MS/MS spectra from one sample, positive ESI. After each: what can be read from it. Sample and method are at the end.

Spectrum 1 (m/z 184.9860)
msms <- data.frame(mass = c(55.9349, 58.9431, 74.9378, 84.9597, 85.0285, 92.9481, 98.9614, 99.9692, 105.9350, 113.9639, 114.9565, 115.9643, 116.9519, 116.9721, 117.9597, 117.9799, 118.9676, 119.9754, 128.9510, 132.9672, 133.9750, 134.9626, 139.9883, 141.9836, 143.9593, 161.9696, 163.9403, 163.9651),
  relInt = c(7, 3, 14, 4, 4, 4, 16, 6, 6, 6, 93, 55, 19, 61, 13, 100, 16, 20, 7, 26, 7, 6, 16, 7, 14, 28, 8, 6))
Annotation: Reads as inorganic or metal-containing ion. Estimated probability 0.80. Eluted at 334 s.

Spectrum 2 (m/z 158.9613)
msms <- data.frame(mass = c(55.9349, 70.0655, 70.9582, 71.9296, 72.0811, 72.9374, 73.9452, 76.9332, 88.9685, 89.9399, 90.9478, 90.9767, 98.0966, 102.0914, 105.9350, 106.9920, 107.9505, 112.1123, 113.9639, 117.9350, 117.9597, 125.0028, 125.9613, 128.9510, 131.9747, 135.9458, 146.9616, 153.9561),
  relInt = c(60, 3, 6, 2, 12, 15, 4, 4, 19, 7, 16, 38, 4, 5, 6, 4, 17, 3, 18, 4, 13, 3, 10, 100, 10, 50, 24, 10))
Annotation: Reads as inorganic or metal-containing ion. Estimated probability 0.80. Eluted at 334 s.

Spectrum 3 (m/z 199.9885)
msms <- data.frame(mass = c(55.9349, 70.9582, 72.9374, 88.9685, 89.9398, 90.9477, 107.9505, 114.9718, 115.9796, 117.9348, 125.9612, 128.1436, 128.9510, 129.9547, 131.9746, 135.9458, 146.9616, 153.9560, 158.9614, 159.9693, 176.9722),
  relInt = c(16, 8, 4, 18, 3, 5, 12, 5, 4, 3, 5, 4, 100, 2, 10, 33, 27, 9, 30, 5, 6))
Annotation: Reads as inorganic or metal-containing ion. Estimated probability 0.80. Eluted at 334 s.

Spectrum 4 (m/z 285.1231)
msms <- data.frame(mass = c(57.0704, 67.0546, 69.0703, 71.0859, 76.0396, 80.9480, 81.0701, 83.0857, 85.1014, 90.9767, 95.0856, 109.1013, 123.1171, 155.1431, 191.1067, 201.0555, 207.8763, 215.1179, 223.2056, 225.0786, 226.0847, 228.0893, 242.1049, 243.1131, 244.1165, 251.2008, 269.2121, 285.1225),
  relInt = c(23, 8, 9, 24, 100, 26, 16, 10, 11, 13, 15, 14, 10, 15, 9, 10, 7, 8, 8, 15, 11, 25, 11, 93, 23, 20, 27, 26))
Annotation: Mass differences fit C2H2O to 243.1131. Tentative formulas, best first: C16H17N2O3+ (67% of fragment height). If right, neutral C16H16N2O3, [M+H]+. Assuming C16H17N2O3+: fragments: 243.1131 C14H15N2O2+, 215.1179 C13H15N2O+, 201.0555 C12H9O3+, 191.1067 C12H15O2+, 109.1013 C8H13+, 95.0856 C7H11+, 83.0857 C6H11+, 81.0701 C6H9+, 76.0396 C2H6NO2+, 71.0859 C5H11+, 69.0703 C5H9+, 67.0546 C5H7+, 57.0704 C4H9+. Eluted at 335 s.

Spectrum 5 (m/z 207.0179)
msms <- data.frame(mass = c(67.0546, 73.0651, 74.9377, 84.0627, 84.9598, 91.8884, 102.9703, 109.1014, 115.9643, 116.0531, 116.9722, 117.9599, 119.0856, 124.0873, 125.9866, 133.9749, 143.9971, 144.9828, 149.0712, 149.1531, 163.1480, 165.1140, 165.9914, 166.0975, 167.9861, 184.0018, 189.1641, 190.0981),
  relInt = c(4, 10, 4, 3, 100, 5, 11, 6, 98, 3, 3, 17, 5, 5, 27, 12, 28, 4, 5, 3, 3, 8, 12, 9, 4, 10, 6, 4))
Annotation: Reads as inorganic or metal-containing ion. Estimated probability 0.80. Eluted at 336 s.

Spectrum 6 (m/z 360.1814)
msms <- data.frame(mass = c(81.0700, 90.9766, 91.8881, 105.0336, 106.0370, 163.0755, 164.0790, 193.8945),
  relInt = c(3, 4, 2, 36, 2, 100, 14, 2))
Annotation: Best ion formula, uncertain: C20H26NO5+. Another ion of the same compound would help confirm this. Estimated probability 0.74. Eluted at 336 s.
Annotated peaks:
  m/z 105.0336 C7H5O+
  m/z 163.0755 C10H11O2+ loss of C10H15NO3

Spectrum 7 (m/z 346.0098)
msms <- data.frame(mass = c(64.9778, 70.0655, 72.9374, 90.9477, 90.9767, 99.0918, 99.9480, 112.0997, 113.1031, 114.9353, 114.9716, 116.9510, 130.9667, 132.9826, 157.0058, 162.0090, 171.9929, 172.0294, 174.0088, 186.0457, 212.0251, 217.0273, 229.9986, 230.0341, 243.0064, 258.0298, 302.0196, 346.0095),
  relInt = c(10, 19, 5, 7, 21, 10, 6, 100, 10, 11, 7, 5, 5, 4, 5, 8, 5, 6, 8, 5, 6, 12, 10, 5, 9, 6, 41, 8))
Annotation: Likely iron adduct ion: FeC10H14N2O8+. Estimated probability 0.71. Eluted at 337 s.

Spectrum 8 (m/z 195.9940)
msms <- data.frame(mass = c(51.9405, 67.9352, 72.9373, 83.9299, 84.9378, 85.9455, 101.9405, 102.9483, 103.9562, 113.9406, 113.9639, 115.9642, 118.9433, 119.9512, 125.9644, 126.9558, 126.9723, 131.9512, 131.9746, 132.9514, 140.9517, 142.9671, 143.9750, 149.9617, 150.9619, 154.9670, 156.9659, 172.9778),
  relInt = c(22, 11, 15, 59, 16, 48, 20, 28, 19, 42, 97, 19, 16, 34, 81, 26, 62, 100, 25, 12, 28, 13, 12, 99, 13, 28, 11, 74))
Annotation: Reads as inorganic or metal-containing ion. Estimated probability 0.80. Eluted at 337 s.

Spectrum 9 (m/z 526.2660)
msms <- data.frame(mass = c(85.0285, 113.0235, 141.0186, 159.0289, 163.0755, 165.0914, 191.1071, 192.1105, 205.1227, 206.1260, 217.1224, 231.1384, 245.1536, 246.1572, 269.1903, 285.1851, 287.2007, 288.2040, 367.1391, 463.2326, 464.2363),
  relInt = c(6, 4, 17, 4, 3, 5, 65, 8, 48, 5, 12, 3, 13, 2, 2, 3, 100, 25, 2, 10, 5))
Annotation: C26H40NO10+; most likely C26H36O10 as [M+NH4]+. No structure assigned. Likely class: Prenol lipids. Estimated probability 0.88. Eluted at 338 s.
Annotated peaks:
  m/z 85.0285 C4H5O2+
  m/z 141.0186 C6H5O4+
  m/z 159.0289 C6H7O5+
  m/z 165.0914 C10H13O2+
  m/z 191.1071 C12H15O2+
  m/z 205.1227 C13H17O2+
  m/z 217.1224 C14H17O2+
  m/z 245.1536 C16H21O2+
  m/z 287.2007 C19H27O2+
  m/z 463.2326 C25H35O8+ loss of CH5NO2

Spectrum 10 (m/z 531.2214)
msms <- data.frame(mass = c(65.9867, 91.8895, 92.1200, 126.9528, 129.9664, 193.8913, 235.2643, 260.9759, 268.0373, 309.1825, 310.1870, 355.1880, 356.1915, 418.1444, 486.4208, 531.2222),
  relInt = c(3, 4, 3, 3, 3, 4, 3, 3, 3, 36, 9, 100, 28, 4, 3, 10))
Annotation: C26H36NaO10+; most likely C26H36O10 as [M+Na]+. No structure assigned. This scan alone may not settle the call. Estimated probability 0.88. Eluted at 339 s.
Annotated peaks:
  m/z 309.1825 C19H26NaO2+
  m/z 355.1880 C20H28NaO4+ loss of C6H8O6
  m/z 531.2222 C26H36NaO10+ (precursor)

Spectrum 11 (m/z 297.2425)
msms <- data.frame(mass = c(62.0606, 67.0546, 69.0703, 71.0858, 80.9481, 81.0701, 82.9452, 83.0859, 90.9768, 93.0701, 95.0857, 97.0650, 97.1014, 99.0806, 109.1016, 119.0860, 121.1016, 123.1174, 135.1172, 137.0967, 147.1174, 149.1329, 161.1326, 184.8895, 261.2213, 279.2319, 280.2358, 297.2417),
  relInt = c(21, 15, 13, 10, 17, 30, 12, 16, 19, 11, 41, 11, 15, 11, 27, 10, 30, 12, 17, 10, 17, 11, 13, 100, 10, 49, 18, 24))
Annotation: Ion formula C18H33O3+; adduct and structure open. Estimated probability 1.00. Eluted at 341 s.
Annotated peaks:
  m/z 67.0546 C5H7+
  m/z 69.0703 C5H9+
  m/z 71.0858 C5H11+
  m/z 81.0701 C6H9+
  m/z 83.0859 C6H11+
  m/z 93.0701 C7H9+
  m/z 95.0857 C7H11+
  m/z 97.0650 C6H9O+
  m/z 97.1014 C7H13+
  m/z 99.0806 C6H11O+ loss of C12H22O2
  m/z 109.1016 C8H13+ loss of C10H20O3
  m/z 119.0860 C9H11+ loss of C9H22O3
  m/z 121.1016 C9H13+ loss of C9H20O3
  m/z 123.1174 C9H15+ loss of C9H18O3
  m/z 135.1172 C10H15+ loss of C8H18O3
  m/z 137.0967 C9H13O+ loss of C9H20O2
  m/z 147.1174 C11H15+ loss of C7H18O3
  m/z 149.1329 C11H17+ loss of C7H16O3
  m/z 161.1326 C12H17+ loss of C6H16O3
  m/z 261.2213 C18H29O+ loss of 2 H2O
  m/z 279.2319 C18H31O2+ loss of H2O
  m/z 297.2417 C18H33O3+ (precursor)

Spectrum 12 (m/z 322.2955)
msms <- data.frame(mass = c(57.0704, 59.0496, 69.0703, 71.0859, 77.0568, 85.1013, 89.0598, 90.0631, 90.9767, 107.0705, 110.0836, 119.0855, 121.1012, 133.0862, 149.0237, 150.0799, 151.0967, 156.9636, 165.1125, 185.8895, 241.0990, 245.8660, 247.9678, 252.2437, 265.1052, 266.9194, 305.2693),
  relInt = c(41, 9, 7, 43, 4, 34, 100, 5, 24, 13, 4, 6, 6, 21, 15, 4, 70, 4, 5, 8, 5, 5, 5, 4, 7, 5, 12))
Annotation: Likely 2-[2-(2-undecoxyethoxy)ethoxy]ethanol, CCCCCCCCCCCOCCOCCOCCO or a close isomer (C17H36O4, [M+NH4]+). Likely class: Organooxygen compounds. Estimated probability 0.70. Eluted at 341 s.
Annotated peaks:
  m/z 57.0704 C4H9+
  m/z 59.0496 C3H7O+
  m/z 69.0703 C5H9+
  m/z 71.0859 C5H11+
  m/z 85.1013 C6H13+
  m/z 107.0705 C4H11O3+
  m/z 119.0855 C9H11+
  m/z 121.1012 C9H13+
  m/z 151.0967 C6H15O4+ loss of C11H25N
  m/z 165.1125 C7H17O4+ loss of C10H23N
  m/z 305.2693 C17H37O4+ loss of NH3
Structure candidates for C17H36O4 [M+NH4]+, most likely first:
  2-[2-(2-undecoxyethoxy)ethoxy]ethanol, CCCCCCCCCCCOCCOCCOCCO 0.70
  not listed 0.30

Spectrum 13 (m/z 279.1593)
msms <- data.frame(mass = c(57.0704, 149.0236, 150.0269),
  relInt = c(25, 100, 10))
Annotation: [M+H]+ of C16H22O4; a weak lead is Dibutyl phthalate, CCCCOC(=O)c1ccccc1C(=O)OCCCC or something close to it. Likely class: Benzene and substituted derivatives. Estimated probability 0.55. Eluted at 342 s.
Annotated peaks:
  m/z 57.0704 C4H9+
  m/z 149.0236 C8H5O3+ loss of C8H18O
Structure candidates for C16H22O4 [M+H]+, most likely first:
  Dibutyl phthalate, CCCCOC(=O)c1ccccc1C(=O)OCCCC 0.55
  Diisobutyl phthalate, CC(C)COC(=O)c1ccccc1C(=O)OCC(C)C 0.11
  not listed 0.34

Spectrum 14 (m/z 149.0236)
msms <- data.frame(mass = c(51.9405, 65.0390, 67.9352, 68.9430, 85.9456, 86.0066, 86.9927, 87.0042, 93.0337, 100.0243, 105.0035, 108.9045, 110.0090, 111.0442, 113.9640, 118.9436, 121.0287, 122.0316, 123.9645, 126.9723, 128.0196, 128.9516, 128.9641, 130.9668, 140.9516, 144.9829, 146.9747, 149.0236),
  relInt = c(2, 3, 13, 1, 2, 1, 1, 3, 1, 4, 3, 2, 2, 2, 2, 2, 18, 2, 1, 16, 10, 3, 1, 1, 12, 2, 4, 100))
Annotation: Ion formula C8H5O3+; adduct and structure open. Possibly formed in the source. Eluted at 342 s.

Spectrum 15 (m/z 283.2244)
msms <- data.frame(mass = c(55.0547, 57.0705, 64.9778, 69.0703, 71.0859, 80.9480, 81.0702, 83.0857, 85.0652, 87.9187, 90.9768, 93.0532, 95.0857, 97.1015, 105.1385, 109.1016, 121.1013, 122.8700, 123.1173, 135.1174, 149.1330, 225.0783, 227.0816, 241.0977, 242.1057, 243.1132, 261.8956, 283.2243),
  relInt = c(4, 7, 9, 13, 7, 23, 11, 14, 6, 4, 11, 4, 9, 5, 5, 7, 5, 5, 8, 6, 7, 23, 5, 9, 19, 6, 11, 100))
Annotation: Ion formula C15H32NaO3+; adduct and structure open. Another ion of the same compound would help confirm this. Eluted at 343 s.

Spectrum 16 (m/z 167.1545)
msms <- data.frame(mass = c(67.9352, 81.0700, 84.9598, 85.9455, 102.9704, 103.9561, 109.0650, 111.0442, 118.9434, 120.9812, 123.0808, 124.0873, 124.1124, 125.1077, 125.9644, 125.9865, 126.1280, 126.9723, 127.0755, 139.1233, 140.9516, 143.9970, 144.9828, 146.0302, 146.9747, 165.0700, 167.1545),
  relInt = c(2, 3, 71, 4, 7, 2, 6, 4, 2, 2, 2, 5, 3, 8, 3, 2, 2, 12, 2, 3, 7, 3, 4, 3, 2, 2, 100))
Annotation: Best ion formula, uncertain: C10H19N2+. This spectrum alone may not be enough to confirm it. Eluted at 344 s.

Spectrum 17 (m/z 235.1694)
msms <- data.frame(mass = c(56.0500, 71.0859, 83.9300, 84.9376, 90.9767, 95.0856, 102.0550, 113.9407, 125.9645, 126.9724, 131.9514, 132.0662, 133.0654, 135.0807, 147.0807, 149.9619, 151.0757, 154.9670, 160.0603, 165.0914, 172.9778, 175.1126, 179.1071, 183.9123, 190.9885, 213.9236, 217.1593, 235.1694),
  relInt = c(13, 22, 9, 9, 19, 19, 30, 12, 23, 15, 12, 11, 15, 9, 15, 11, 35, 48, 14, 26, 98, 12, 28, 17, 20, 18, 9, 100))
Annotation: Best ion formula, uncertain: C15H23O2+. Some main peaks are unassigned, so the spectrum may be mixed. Eluted at 344 s.

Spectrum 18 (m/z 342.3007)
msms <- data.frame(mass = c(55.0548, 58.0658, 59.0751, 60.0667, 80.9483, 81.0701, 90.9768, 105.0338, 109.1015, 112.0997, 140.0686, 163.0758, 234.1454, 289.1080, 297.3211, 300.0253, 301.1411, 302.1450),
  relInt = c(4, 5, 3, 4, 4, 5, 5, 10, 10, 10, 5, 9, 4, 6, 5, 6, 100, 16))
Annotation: Ion formula C20H40NO3+; adduct and structure open. This scan alone may not settle the call. Some main peaks are unassigned, so the spectrum may be mixed. Eluted at 344 s.

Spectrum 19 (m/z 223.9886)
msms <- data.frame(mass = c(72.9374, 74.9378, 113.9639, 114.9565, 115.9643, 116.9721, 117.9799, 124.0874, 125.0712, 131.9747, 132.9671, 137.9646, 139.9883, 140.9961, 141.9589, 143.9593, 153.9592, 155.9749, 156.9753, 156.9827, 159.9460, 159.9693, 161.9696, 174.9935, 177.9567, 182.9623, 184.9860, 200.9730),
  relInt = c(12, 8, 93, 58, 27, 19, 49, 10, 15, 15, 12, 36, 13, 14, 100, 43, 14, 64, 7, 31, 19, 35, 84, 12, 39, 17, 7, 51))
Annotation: Reads as inorganic or metal-containing ion. Estimated probability 0.80. Eluted at 345 s.

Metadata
Species: Homo sapiens
Instrument: Q Exactive
Study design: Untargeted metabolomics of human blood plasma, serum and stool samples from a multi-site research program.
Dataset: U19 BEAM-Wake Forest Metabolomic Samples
Tags: Serum, Plasma, Fecal
